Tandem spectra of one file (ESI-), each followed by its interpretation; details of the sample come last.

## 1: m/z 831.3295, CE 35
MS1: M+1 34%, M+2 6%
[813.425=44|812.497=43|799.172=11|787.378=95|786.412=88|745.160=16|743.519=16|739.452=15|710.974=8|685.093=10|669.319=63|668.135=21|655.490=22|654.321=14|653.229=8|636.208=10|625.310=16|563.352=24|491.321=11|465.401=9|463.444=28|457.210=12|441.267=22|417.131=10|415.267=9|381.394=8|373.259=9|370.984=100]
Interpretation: Best ion formula, uncertain: C38H55O20-. Some main peaks are unassigned, so the spectrum may be mixed. Elutes at 47.3 min.

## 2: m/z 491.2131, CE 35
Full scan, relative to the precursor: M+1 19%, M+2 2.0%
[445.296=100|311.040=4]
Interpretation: Best ion formula, uncertain: C22H35O12-. This scan alone may not settle the call. Some main peaks are unassigned, so the spectrum may be mixed. Elutes at 47.4 min.

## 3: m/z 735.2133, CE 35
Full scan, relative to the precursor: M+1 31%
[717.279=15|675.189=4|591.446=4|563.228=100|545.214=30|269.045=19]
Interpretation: Tentative formulas, best first: C27H44O21P- (score 0.54, explains 67%). If right, neutral C27H45O21P, [M-H]-. If C27H44O21P-: assigned ions: 545.214 C25H38O11P-, 269.045 C15H9O5-. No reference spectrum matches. Elutes at 47.4 min.

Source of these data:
Listed for the study as a whole: Petroselinum crispum, blank sample
MS platform: LTQ-FT (Thermo Fisher Scientific)
Run details: tissue: shoot; cultivar: Paramount; organism: Petroselinum crispum
Study: LC-MS analysis of parsley
Accession: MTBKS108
